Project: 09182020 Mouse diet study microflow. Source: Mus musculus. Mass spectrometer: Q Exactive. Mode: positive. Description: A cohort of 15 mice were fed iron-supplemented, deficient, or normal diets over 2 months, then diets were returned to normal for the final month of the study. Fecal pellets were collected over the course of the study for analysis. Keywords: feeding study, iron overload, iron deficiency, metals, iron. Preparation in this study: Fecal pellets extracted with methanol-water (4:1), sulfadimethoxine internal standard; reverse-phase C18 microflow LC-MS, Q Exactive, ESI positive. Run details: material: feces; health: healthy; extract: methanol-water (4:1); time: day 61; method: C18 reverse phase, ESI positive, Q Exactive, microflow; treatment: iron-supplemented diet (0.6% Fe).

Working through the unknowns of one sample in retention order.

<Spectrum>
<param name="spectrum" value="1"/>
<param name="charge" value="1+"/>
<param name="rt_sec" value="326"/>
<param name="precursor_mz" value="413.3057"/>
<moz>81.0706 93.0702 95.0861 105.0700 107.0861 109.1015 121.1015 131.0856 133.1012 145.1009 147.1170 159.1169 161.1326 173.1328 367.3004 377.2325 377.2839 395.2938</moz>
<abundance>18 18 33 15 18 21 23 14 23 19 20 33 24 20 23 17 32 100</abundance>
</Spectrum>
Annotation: Ion formula C27H41O3+; adduct and structure open.
Assigned peaks: 81.0706: C6H9+; 93.0702: C7H9+; 95.0861: C7H11+; 105.0700: C8H9+; 107.0861: C8H11+; 109.1015: C8H13+; 131.0856: C10H11+; 145.1009: C11H13+; 159.1169: C12H15+; 161.1326: C12H17+; 173.1328: C13H17+; 367.3004: C26H39O+ (CH2O2 lost); 377.2839: C27H37O+ (2 H2O lost)

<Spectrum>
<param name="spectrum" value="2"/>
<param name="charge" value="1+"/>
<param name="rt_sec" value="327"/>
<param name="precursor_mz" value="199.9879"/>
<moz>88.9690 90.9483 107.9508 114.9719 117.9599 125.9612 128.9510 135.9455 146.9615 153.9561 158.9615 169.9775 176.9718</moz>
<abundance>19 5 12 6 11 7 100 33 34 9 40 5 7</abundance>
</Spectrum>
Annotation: Likely inorganic or metal-containing ion.

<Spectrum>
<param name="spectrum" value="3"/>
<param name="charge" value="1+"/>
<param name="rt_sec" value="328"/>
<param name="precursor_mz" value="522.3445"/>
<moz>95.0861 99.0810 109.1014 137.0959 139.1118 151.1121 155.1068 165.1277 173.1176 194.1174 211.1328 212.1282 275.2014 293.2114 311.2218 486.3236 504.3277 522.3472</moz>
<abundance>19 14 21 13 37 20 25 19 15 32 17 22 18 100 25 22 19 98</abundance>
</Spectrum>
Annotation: Small ions: 173.1176 C9H17O3+, 165.1277 C11H17O+, 155.1068 C9H15O2+, 151.1121 C10H15O+, 139.1118 C9H15O+, 109.1014 C8H13+, 99.0810 C6H11O+, 95.0861 C7H11+.

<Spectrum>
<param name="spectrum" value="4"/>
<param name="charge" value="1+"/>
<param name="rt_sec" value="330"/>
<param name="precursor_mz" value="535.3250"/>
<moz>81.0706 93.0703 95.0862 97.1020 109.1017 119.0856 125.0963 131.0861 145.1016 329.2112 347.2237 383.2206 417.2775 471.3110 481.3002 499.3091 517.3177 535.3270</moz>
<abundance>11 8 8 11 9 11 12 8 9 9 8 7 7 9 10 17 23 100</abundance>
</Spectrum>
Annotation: Ion formula C30H47O8+; adduct and structure open. A better scan would help confirm this.
Assigned peaks: 81.0706: C6H9+; 93.0703: C7H9+; 95.0862: C7H11+; 97.1020: C7H13+; 109.1017: C8H13+; 119.0856: C9H11+; 125.0963: C8H13O+; 131.0861: C10H11+; 145.1016: C11H13+; 329.2112: C21H29O3+; 347.2237: C21H31O4+; 471.3110: C29H43O5+ (CH2O2 + H2O lost); 517.3177: C30H45O7+ (H2O lost); 535.3270: C30H47O8+ (precursor)

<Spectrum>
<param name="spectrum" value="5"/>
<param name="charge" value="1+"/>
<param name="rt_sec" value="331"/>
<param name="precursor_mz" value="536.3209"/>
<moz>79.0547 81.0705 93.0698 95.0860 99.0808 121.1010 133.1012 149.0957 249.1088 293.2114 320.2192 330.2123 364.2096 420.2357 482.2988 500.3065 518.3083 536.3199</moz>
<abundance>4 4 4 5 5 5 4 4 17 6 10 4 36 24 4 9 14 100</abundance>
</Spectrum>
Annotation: Small ions: 99.0808 C6H11O+, 95.0860 C7H11+, 93.0698 C7H9+, 81.0705 C6H9+, 79.0547 C6H7+.

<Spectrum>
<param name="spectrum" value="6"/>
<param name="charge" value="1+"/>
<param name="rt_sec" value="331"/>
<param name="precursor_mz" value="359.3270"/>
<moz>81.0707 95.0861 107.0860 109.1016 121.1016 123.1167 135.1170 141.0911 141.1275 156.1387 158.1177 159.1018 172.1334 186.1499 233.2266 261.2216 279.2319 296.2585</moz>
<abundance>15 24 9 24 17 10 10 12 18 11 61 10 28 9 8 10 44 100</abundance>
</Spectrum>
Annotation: Ion formula probably C20H43N2O3+.
Assigned peaks: 81.0707: C6H9+; 95.0861: C7H11+; 107.0860: C8H11+; 109.1016: C8H13+; 123.1167: C9H15+; 141.0911: C8H13O2+; 141.1275: C9H17O+; 156.1387: C9H18NO+; 158.1177: C8H16NO2+; 159.1018: C8H15O3+; 172.1334: C9H18NO2+; 186.1499: C10H20NO2+; 233.2266: C17H29+; 296.2585: C18H34NO2+ (C2H9NO lost)

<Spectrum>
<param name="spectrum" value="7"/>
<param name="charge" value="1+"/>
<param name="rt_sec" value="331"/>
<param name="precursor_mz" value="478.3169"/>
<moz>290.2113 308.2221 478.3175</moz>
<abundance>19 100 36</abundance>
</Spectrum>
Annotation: Candidate ion formulas, none certain: C27H44NO6+, score 0.89. Assuming C27H44NO6+: assigned ions: 308.2221 C18H30NO3+, 290.2113 C18H28NO2+.

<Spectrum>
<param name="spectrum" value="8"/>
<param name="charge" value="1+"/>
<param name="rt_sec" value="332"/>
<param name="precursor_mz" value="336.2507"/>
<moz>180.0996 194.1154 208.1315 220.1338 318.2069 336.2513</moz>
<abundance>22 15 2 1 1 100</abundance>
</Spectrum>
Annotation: Likely formula C18H35NO3 ([M+Na]+, ion C18H35NNaO3+). A better scan would help confirm this.
Chance of each structure for C18H35NO3 [M+Na]+: N-palmitoylglycine, CCCCCCCCCCCCCCCC(=O)NCC(=O)O, p=0.17; 9-(nonanoylamino)nonanoic Acid, CCCCCCCCC(=O)NCCCCCCCCC(=O)O, p=0.03; something else, p=0.80
Assigned peaks: 180.0996: C8H15NNaO2+; 194.1154: C9H17NNaO2+; 208.1315: C10H19NNaO2+; 336.2513: C18H35NNaO3+ (precursor)

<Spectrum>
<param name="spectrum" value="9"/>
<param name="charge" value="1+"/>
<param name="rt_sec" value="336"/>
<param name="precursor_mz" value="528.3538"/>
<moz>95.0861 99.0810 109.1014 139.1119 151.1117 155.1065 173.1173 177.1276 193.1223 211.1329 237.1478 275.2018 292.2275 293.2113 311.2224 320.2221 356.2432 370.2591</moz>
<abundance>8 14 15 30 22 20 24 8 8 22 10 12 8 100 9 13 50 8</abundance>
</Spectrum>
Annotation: Small ions: 173.1173 C9H17O3+, 151.1117 C10H15O+, 139.1119 C9H15O+, 109.1014 C8H13+, 99.0810 C6H11O+, 95.0861 C7H11+. Candidate ion formulas, none certain: C28H50NO8+, score 0.34.

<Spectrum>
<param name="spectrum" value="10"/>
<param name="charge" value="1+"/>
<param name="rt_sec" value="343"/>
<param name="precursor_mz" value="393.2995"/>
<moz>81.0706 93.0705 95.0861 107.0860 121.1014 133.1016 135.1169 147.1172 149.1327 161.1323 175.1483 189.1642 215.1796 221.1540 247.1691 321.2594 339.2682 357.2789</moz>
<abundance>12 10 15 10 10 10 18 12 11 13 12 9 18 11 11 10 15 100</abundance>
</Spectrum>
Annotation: Likely Deoxycholic acid, CC(CCC(=O)O)C1CCC2C3CCC4CC(O)CCC4(C)C3CC(O)C12C or a close isomer (C24H40O4, [M+H]+). Likely class: Steroids and steroid derivatives.
Chance of each structure for C24H40O4 [M+H]+: Deoxycholic acid, CC(CCC(=O)O)C1CCC2C3CCC4CC(O)CCC4(C)C3CC(O)C12C, p=0.38; Hyodeoxycholic acid, CC(CCC(=O)O)C1CCC2C3CC(O)C4CC(O)CCC4(C)C3CCC12C, p=0.11; ChenoDeoxyCholic acid, CC(CCC(=O)O)C1CCC2C3C(O)CC4CC(O)CCC4(C)C3CCC12C, p=0.11; CC(CCC(=O)O)C1CCC2C3CCC4CC(O)CCC4(C)C3C(O)CC12C, p=0.04; something else, p=0.36
Assigned peaks: 81.0706: C6H9+; 93.0705: C7H9+; 95.0861: C7H11+; 107.0860: C8H11+; 149.1327: C11H17+; 161.1323: C12H17+; 175.1483: C13H19+; 189.1642: C14H21+; 215.1796: C16H23+; 221.1540: C14H21O2+; 247.1691: C16H23O2+; 321.2594: C24H33+ (H8O4 lost); 339.2682: C24H35O+ (3 H2O lost); 357.2789: C24H37O2+ (2 H2O lost)

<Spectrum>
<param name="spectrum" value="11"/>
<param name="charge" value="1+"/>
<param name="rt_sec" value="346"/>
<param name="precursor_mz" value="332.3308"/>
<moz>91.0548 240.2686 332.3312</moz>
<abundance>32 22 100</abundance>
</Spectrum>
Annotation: Benzyl-dimethyl-tetradecylammonium, CCCCCCCCCCCCCC[N+](C)(C)Cc1ccccc1 or a close isomer (C23H42N, [M]+). Likely class: Benzene and substituted derivatives.
Chance of each structure for C23H42N [M]+: Benzyl-dimethyl-tetradecylammonium, CCCCCCCCCCCCCC[N+](C)(C)Cc1ccccc1, p=0.97; something else, p=0.03
Assigned peaks: 91.0548: C7H7+; 240.2686: C16H34N+ (C7H8 lost); 332.3312: C23H42N+ (precursor)

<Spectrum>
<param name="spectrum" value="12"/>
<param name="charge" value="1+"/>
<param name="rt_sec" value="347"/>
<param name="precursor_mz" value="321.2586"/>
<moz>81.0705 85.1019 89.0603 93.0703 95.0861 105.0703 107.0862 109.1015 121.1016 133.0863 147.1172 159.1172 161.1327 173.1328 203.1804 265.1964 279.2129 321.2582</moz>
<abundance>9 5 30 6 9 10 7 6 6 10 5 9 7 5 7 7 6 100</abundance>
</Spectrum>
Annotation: Ion formula probably C24H33+. This spectrum alone may not be enough to confirm it.
Chance of each structure for C24H36O2 [M+H-2H2O]+: CC12CCC(O)CC1=CC(O)C1C2CCC2(C)C(C3=CCCC3)CCC12, p=0.20; CC#CC(C)(O)C1CCC2C3CC=C4CC(O)CCC4(C)C3CCC21C, p=0.04; CC12CCC(C3=CCCC3)CC1=CC(O)C1C2CCC2(C)C(O)CCC12, p=0.04; something else, p=0.72
Assigned peaks: 81.0705: C6H9+; 85.1019: C6H13+; 93.0703: C7H9+; 95.0861: C7H11+; 105.0703: C8H9+; 107.0862: C8H11+; 109.1015: C8H13+; 159.1172: C12H15+; 161.1327: C12H17+; 173.1328: C13H17+; 203.1804: C15H23+; 265.1964: C20H25+ (C4H8 lost); 321.2582: C24H33+ (precursor)

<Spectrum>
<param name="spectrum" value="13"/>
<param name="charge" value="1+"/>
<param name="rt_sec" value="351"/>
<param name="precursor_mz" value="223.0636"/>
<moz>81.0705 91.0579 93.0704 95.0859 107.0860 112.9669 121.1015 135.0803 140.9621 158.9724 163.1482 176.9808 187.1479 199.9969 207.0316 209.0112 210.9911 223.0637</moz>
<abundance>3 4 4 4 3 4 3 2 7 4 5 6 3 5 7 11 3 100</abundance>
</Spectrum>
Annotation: Small ions: 135.0803 C9H11O+, 107.0860 C8H11+, 95.0859 C7H11+, 93.0704 C7H9+, 81.0705 C6H9+.

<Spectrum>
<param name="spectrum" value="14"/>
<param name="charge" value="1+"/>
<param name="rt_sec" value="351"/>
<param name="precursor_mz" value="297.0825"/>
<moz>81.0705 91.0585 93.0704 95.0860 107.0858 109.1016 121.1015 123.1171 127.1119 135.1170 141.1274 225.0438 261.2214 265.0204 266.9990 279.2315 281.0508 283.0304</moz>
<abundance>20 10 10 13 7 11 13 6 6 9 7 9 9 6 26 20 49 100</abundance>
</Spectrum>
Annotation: Likely metal adduct ion. A better scan would help confirm this.

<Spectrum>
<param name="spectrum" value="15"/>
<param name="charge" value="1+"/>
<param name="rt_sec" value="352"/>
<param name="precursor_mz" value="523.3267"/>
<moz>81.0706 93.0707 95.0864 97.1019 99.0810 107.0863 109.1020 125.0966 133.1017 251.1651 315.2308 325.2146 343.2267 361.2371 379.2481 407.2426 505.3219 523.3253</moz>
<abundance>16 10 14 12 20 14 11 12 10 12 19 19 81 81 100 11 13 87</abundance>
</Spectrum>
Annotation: Small ions: 125.0966 C8H13O+, 107.0863 C8H11+, 99.0810 C6H11O+, 97.1019 C7H13+, 81.0706 C6H9+.
